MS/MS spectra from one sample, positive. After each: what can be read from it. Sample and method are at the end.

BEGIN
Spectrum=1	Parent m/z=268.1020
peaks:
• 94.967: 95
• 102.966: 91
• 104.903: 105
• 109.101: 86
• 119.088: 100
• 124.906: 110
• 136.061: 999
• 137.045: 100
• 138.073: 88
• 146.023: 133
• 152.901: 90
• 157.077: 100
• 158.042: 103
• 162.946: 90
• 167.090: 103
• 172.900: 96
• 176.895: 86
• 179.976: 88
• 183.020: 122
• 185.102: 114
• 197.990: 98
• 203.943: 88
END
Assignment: [M+H]+ of C10H13N5O4; a weak lead is Adenosine, Nc1ncnc2c1ncn2C1OC(CO)C(O)C1O or something close to it. This scan alone may not settle the call. It comes off at 59 s.
Peak assignments: 136.061 C5H6N5+; 137.045 C5H5N4O+; 185.102 C7H13N4O2+ (loss of C3HNO2)
Candidates for C10H13N5O4 [M+H]+, with the chance of each: Adenosine, Nc1ncnc2c1ncn2C1OC(CO)C(O)C1O: 19%; 2-(6-aminopurin-9-yl)-5-methoxyoxolane-3,4-diol, COC1OC(n2cnc3c(N)ncnc32)C(O)C1O: 3%; other: 78%

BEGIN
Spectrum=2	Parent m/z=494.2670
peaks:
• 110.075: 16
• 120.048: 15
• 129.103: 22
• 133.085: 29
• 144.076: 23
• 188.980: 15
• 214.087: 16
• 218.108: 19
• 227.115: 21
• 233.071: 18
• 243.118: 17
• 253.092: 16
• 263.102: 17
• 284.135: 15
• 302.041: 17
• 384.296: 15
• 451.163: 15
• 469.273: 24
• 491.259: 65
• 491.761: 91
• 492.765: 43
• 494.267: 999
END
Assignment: Small ions: 129.103 C6H13N2O+. It comes off at 278 s.

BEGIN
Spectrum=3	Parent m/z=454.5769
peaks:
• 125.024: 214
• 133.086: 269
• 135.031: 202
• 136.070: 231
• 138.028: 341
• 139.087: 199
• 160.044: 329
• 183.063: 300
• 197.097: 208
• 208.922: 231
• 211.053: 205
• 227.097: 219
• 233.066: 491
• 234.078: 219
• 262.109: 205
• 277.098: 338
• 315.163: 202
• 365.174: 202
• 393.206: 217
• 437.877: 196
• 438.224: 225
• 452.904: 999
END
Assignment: Small ions: 139.087 C7H11N2O+, 138.028 C5H4N3O2+. It comes off at 306 s.

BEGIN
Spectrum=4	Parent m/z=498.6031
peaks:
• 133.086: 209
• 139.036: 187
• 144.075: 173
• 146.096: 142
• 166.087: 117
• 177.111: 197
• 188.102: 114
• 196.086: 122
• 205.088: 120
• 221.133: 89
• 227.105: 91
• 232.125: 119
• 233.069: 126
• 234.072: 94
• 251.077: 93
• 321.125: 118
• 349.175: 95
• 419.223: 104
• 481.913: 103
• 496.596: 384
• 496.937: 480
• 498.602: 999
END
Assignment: Small ions: 146.096 C10H12N+, 144.075 C5H10N3O2+. It comes off at 314 s.

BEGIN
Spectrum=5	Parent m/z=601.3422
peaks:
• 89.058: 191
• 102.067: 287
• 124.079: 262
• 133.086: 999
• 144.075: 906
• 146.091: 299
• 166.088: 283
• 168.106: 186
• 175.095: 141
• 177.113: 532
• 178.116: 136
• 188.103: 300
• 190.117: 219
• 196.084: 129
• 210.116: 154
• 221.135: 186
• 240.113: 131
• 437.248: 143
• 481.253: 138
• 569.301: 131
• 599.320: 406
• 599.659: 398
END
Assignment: Small ions: 146.091 C5H12N3O2+, 144.075 C5H10N3O2+. It comes off at 330 s.

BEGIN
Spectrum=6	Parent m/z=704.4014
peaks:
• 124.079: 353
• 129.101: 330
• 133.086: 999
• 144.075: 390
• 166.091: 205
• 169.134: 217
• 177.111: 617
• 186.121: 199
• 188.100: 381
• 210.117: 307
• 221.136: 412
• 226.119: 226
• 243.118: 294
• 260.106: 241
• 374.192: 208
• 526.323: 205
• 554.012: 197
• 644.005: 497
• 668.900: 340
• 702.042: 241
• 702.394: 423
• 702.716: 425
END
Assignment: Small ions: 169.134 C9H17N2O+, 144.075 C5H10N3O2+. It comes off at 342 s.

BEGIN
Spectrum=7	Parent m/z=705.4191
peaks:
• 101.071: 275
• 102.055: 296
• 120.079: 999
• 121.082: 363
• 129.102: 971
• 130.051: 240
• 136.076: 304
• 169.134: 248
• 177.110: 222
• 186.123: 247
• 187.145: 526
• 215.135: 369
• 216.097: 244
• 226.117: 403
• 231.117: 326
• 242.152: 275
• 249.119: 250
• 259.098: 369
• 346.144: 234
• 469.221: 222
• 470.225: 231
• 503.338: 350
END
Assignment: Small ions: 102.055 C4H8NO2+, 101.071 C4H9N2O+. It comes off at 402 s.

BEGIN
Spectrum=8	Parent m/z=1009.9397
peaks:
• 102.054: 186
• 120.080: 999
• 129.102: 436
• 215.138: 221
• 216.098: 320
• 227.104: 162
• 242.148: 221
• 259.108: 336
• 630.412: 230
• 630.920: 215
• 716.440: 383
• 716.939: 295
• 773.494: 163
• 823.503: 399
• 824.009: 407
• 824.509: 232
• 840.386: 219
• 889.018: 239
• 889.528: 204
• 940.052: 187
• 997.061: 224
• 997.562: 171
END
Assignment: Small ions: 120.080 C8H10N+, 102.054 C4H8NO2+. Commonly read as 120.080 (phenylalanine immonium), though other structures fit. It comes off at 403 s.

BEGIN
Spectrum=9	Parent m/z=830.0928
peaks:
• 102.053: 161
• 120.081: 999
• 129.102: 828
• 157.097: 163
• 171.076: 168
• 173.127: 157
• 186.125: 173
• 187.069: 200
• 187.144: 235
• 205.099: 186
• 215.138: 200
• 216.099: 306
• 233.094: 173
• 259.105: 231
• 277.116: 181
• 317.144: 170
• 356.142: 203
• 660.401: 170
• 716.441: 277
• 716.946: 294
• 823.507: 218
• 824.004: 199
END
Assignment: Small ions: 120.081 C8H10N+, 102.053 C4H8NO2+. Commonly read as 120.081 (phenylalanine immonium), though other structures fit. It comes off at 407 s.

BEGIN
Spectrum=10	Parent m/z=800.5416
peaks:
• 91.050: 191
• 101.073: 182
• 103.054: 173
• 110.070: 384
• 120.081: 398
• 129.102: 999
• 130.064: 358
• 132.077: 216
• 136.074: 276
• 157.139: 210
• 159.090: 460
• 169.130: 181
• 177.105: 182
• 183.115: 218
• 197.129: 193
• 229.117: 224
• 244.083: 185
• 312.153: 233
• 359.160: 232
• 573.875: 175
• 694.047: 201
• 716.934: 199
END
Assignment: Small ions: 120.081 C8H10N+, 103.054 C8H7+. Commonly read as 120.081 (phenylalanine immonium), though other structures fit. It comes off at 407 s.

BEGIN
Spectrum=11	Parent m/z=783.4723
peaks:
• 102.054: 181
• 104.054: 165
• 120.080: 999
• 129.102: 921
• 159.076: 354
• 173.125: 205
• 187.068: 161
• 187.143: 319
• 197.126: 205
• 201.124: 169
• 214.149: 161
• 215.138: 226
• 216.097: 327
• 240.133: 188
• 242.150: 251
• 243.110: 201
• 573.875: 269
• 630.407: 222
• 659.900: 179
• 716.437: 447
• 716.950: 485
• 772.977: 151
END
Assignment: Small ions: 120.080 C8H10N+, 102.054 C4H8NO2+. Commonly read as 120.080 (phenylalanine immonium), though other structures fit. It comes off at 410 s.

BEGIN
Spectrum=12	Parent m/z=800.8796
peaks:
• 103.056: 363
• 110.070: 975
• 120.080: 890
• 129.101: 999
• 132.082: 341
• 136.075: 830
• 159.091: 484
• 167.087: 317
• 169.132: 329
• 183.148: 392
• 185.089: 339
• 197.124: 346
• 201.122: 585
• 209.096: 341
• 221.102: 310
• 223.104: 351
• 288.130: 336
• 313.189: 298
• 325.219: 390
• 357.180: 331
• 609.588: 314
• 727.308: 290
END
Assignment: Not annotated. It comes off at 429 s.

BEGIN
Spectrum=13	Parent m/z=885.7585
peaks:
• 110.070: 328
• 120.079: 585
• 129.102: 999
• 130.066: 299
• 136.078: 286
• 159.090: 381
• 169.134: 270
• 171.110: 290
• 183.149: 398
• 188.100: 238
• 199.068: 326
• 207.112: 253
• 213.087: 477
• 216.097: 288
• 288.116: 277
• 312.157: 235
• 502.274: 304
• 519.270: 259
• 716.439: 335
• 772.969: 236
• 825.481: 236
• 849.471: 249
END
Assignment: Unknown. It comes off at 435 s.

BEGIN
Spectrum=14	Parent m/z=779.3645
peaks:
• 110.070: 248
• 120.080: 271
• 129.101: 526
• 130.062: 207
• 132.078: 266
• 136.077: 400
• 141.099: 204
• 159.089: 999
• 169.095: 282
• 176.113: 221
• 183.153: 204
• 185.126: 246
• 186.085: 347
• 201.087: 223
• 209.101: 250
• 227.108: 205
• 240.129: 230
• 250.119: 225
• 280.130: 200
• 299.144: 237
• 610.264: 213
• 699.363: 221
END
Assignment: Not annotated. It comes off at 436 s.

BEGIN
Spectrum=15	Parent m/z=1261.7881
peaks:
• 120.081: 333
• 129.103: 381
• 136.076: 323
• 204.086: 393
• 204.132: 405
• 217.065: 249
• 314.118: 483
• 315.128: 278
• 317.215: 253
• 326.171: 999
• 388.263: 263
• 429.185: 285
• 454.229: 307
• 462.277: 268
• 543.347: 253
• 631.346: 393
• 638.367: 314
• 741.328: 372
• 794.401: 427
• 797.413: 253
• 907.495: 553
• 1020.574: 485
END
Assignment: Small ions: 136.076 C8H10NO+, 120.081 C8H10N+. Commonly read as 136.076 (tyrosine immonium), 120.081 (phenylalanine immonium), though other structures fit. It comes off at 468 s.

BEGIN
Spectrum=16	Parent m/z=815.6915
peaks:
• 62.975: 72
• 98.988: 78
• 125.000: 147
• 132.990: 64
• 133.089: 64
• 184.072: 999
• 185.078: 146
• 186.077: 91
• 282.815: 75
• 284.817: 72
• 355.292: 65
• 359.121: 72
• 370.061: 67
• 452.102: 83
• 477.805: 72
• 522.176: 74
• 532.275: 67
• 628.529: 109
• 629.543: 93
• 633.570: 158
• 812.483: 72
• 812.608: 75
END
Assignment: Probably SM 42:1;O2, C47H95N2O6P, as [M+H]+. This scan alone may not settle the call. It comes off at 748 s.
Peak assignments: 125.000 C2H6O4P+; 184.072 C5H15NO4P+; 355.292 C20H39N2O3+; 633.570 C36H78N2O4P+

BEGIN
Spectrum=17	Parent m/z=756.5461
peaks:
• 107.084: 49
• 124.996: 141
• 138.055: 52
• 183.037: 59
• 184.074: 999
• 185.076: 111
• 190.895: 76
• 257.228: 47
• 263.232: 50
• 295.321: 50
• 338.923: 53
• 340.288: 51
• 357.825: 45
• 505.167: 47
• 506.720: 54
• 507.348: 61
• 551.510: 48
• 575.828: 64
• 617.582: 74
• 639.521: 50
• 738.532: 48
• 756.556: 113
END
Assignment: Probably PC 34:3, C42H78NO8P, as [M+H]+. It comes off at 777 s.
Peak assignments: 107.084 C8H11+; 138.055 C7H8NO2+; 756.556 precursor

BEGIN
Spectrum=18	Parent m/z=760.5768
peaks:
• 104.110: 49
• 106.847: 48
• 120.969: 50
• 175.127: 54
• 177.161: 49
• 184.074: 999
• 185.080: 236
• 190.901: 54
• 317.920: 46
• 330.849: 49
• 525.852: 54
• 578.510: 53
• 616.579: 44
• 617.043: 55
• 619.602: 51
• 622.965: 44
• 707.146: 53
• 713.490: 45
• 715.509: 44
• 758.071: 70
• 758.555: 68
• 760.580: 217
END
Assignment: Tentatively the lipid PC 34:1 (C42H82NO8P, [M+H]+). It comes off at 838 s.
Peak assignments: 120.969 C2H2O4P+; 185.080 C9H13O4+; 578.510 C36H68NO4+; 616.579 C37H79NO3P+; 619.602 C41H79O3+; 760.580 precursor

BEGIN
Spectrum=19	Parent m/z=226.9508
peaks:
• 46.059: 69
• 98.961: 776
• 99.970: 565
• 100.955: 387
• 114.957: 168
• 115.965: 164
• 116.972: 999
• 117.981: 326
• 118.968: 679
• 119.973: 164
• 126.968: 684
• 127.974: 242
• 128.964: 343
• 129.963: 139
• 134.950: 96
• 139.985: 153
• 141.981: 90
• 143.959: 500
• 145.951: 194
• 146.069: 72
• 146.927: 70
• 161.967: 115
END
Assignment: Reads as inorganic or metal-containing ion. It comes off at 979 s.

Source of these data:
Organism: Homo sapiens
MS platform: maXis
Sample: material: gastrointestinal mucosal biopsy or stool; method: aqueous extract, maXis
Data set: Human dataset
MassIVE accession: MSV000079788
